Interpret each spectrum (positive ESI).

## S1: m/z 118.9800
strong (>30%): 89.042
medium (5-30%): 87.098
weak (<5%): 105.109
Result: Reads as inorganic or metal-containing ion. A better scan would help confirm this. It comes off at 658 s.

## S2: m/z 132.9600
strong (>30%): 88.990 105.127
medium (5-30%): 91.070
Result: Reads as inorganic or metal-containing ion. A better scan would help confirm this. It comes off at 664 s.

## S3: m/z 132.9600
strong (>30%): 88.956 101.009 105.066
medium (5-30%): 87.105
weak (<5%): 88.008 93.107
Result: Reads as inorganic or metal-containing ion. A better scan would help confirm this. It comes off at 665 s.

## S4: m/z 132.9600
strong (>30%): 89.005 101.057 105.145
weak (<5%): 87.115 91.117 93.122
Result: Reads as inorganic or metal-containing ion. A better scan would help confirm this. It comes off at 667 s.

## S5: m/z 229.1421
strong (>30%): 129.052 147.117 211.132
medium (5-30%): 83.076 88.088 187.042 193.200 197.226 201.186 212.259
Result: C12H21O4+; most likely C12H20O4 as [M+H]+. No structure assigned. A better scan would help confirm this. It comes off at 653 s.
Annotated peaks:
- 211.132 = C12H19O3+
- 147.117 = C11H15+

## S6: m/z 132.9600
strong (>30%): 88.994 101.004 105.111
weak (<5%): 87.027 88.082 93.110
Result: Reads as inorganic or metal-containing ion. A better scan would help confirm this. It comes off at 663 s.

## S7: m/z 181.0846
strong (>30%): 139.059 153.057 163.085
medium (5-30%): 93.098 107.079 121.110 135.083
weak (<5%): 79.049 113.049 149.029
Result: Tentative composition C10H13O3+. A better scan would help confirm this. Much of the strong signal is not assigned to this ion. It comes off at 669 s.

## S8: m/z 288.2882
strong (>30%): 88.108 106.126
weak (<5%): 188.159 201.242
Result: Tentative composition C17H38NO2+. A better scan would help confirm this. Much of the strong signal is not assigned to this ion. It comes off at 675 s.

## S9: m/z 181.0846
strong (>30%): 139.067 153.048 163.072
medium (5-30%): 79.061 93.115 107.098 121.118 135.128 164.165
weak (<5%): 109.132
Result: Tentative composition C10H13O3+. A better scan would help confirm this. Much of the strong signal is not assigned to this ion. It comes off at 670 s.

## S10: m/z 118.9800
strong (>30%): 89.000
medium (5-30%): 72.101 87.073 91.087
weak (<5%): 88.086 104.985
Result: Reads as inorganic or metal-containing ion. A better scan would help confirm this. It comes off at 658 s.

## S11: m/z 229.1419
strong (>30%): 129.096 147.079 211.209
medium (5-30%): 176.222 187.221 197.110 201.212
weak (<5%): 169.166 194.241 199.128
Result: Tentative composition C12H21O4+. A better scan would help confirm this. Much of the strong signal is not assigned to this ion. It comes off at 661 s.

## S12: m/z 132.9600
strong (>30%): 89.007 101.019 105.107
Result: Reads as inorganic or metal-containing ion. A better scan would help confirm this. It comes off at 665 s.

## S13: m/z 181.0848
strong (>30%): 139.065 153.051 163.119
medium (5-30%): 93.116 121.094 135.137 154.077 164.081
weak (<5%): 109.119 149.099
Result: Tentative composition C10H13O3+. A better scan would help confirm this. Much of the strong signal is not assigned to this ion. It comes off at 674 s.

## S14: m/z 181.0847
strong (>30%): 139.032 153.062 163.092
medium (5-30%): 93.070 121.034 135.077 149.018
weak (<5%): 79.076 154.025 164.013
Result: Tentative composition C10H13O3+. A better scan would help confirm this. Much of the strong signal is not assigned to this ion. It comes off at 673 s.

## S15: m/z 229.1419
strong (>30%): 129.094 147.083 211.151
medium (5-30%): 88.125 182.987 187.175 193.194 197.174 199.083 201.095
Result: Tentative composition C12H21O4+. A better scan would help confirm this. Much of the strong signal is not assigned to this ion. It comes off at 662 s.

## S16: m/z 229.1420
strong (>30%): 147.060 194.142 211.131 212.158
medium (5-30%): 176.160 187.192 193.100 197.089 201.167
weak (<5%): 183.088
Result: Tentative composition C12H21O4+. A better scan would help confirm this. Much of the strong signal is not assigned to this ion. It comes off at 667 s.

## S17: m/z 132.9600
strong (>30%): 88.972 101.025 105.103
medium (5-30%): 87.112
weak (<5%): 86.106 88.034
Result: Reads as inorganic or metal-containing ion. A better scan would help confirm this. It comes off at 668 s.

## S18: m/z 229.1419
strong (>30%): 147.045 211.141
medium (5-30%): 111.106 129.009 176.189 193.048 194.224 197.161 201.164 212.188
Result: Tentative composition C12H21O4+. A better scan would help confirm this. Much of the strong signal is not assigned to this ion. It comes off at 664 s.

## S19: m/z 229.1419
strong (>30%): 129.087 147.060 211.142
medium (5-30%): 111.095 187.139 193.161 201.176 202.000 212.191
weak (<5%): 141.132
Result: Tentative composition C12H21O4+. A better scan would help confirm this. Much of the strong signal is not assigned to this ion. It comes off at 656 s.

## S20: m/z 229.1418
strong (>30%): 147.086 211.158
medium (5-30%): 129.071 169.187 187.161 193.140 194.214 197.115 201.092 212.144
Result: Tentative composition C12H21O4+. A better scan would help confirm this. Much of the strong signal is not assigned to this ion. It comes off at 660 s.

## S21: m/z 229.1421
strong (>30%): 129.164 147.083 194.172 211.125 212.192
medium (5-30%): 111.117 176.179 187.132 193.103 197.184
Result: Tentative composition C12H21O4+. A better scan would help confirm this. Much of the strong signal is not assigned to this ion. It comes off at 667 s.

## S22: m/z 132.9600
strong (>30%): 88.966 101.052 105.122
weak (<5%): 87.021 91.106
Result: Reads as inorganic or metal-containing ion. A better scan would help confirm this. It comes off at 661 s.

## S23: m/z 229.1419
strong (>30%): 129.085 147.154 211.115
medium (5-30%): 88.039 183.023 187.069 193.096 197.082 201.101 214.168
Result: Tentative composition C12H21O4+. A better scan would help confirm this. Much of the strong signal is not assigned to this ion. It comes off at 657 s.

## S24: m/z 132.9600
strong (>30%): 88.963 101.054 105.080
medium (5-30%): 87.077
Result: Reads as inorganic or metal-containing ion. A better scan would help confirm this. It comes off at 666 s.

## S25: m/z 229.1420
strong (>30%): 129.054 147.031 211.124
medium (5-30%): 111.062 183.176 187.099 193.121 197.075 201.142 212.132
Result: Tentative composition C12H21O4+. A better scan would help confirm this. Much of the strong signal is not assigned to this ion. It comes off at 655 s.

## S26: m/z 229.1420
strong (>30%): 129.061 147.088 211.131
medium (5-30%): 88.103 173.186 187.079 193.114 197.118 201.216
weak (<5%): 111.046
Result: Tentative composition C12H21O4+. A better scan would help confirm this. It comes off at 655 s.
Annotated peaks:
- 211.131 = C12H19O3+
- 197.118 = C11H17O3+

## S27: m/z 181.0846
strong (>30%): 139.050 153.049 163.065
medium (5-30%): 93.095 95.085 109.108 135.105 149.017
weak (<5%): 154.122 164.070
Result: Tentative composition C10H13O3+. A better scan would help confirm this. Much of the strong signal is not assigned to this ion. It comes off at 670 s.

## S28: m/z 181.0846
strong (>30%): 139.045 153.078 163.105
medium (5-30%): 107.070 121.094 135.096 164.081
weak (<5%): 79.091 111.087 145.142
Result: Tentative composition C10H13O3+. A better scan would help confirm this. Much of the strong signal is not assigned to this ion. It comes off at 672 s.

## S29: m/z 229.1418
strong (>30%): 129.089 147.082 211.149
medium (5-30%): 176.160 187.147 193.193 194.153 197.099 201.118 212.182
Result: Tentative composition C12H21O4+. A better scan would help confirm this. Much of the strong signal is not assigned to this ion. It comes off at 665 s.

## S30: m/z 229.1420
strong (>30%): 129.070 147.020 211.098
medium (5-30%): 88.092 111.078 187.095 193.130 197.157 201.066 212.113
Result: Tentative composition C12H21O4+. A better scan would help confirm this. Much of the strong signal is not assigned to this ion. It comes off at 654 s.

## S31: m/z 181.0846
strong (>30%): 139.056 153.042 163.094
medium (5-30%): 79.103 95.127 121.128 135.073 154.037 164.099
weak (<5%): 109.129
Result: Tentative composition C10H13O3+. A better scan would help confirm this. Much of the strong signal is not assigned to this ion. It comes off at 671 s.

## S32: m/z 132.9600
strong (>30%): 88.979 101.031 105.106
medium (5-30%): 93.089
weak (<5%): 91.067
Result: Reads as inorganic or metal-containing ion. A better scan would help confirm this. It comes off at 662 s.

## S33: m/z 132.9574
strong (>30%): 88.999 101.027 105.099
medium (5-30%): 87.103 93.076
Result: Reads as inorganic or metal-containing ion. A better scan would help confirm this. It comes off at 653 s.

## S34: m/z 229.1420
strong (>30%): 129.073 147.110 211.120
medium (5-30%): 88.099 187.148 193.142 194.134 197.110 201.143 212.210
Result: Tentative composition C12H21O4+. A better scan would help confirm this. Much of the strong signal is not assigned to this ion. It comes off at 663 s.

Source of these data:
Species: Homo sapiens
MS platform: LTQ Orbitrap Velos (Thermo Scientific)
Material: maternal plasma
Study: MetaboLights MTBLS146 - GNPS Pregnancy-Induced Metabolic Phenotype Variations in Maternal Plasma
